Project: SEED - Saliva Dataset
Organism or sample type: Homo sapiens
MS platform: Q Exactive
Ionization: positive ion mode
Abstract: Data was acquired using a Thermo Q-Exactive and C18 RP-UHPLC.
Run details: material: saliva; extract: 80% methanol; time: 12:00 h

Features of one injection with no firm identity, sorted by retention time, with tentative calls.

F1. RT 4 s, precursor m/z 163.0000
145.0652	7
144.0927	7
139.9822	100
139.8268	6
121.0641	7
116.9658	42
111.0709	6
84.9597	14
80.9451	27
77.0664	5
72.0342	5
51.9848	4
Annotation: Likely inorganic or metal-containing ion. Confidence 0.80.

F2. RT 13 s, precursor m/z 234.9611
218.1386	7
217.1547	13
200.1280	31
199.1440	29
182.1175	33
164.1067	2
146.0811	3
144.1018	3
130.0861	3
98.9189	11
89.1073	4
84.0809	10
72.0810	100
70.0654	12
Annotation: Likely inorganic or metal-containing ion. This scan alone may not settle the call. Confidence 0.78.

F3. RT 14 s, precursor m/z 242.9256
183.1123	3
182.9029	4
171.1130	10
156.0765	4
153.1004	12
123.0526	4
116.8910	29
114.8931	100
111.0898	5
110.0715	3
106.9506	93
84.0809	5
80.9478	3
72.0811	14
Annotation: Likely inorganic or metal-containing ion. Confidence 0.80.

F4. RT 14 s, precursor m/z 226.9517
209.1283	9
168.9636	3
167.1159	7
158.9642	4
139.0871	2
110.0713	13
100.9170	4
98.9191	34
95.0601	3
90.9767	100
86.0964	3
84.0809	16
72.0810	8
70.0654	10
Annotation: Likely inorganic or metal-containing ion. Confidence 0.80.

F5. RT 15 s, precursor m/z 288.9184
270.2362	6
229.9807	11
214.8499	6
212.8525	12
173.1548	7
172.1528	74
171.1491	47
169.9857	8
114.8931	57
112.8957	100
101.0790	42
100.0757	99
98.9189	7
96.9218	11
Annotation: Likely inorganic or metal-containing ion. Confidence 0.80.

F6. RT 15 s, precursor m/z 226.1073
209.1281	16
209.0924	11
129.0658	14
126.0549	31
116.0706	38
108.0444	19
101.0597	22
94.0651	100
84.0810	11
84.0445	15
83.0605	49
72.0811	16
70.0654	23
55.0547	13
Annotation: Ion formula probably C11H16NO4+. Confidence 0.78.
Peak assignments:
  55.0547: C4H7+ loss of C7H9NO4
  70.0654: C4H8N+ loss of C7H8O4
  72.0811: C4H10N+ loss of C7H6O4
  84.0445: C4H6NO+ loss of C7H10O3
  84.0810: C5H10N+ loss of C6H6O4
  94.0651: C6H8N+ loss of C5H8O4
  101.0597: C5H9O2+ loss of C6H7NO2
  108.0444: C6H6NO+ loss of C5H10O3
  116.0706: C5H10NO2+ loss of C6H6O2
  126.0549: C6H8NO2+ loss of C5H8O2

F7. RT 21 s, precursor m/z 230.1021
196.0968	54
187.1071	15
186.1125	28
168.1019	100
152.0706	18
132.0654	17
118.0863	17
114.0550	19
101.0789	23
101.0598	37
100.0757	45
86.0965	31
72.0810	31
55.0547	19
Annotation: Likely formula C10H15NO5 ([M+H]+, ion C10H16NO5+). Confidence 0.82.
Ranked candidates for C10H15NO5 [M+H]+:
  CC(C)(CN1C(=O)CCCC1=O)OC(=O)O (0.07)
  CC1(C)OC(=O)C(C=NCCCO)C(=O)O1 (0.06)
  other (0.87)
Peak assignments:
  55.0547: C4H7+ loss of C6H9NO5
  72.0810: C4H10N+ loss of C6H6O5
  86.0965: C5H12N+ loss of C5H4O5
  100.0757: C5H10NO+ loss of C5H6O4
  101.0598: C5H9O2+ loss of C5H7NO3
  114.0550: C5H8NO2+ loss of C5H8O3
  118.0863: C5H12NO2+ loss of C5H4O3
  132.0654: C5H10NO3+ loss of C5H6O2
  152.0706: C8H10NO2+ loss of C2H6O3
  168.1019: C9H14NO2+ loss of CH2O3
  186.1125: C9H16NO3+ loss of CO2

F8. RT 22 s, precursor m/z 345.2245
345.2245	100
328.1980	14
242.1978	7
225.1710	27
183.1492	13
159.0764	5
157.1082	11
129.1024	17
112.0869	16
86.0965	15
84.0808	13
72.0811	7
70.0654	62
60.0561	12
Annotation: [M+H]+ of C14H28N6O4; a weak lead is Arg-Leu-Gly, CC(C)CC(NC(=O)C(N)CCCN=C(N)N)C(=O)NCC(=O)O or something close to it. Likely class: Polypeptides. Confidence 0.51.
Ranked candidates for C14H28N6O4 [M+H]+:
  Arg-Leu-Gly, CC(C)CC(NC(=O)C(N)CCCN=C(N)N)C(=O)NCC(=O)O (0.19)
  Arg-Ile-Gly, CCC(C)C(NC(=O)C(N)CCCN=C(N)N)C(=O)NCC(=O)O (0.08)
  other (0.73)
Peak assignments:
  70.0654: C4H8N+
  72.0811: C4H10N+
  84.0808: C5H10N+
  86.0965: C5H12N+
  112.0869: C5H10N3+
  129.1024: C6H13N2O+
  157.1082: C6H13N4O+ loss of C8H16N2O3
  159.0764: C6H11N2O3+ loss of C8H18N4O
  183.1492: C10H19N2O+ loss of C4H10N4O3
  225.1710: C11H21N4O+ loss of C3H8N2O3
  242.1978: C11H24N5O+ loss of C3H5NO3
  328.1980: C14H26N5O4+ loss of NH3
  345.2245: C14H29N6O4+ (precursor)
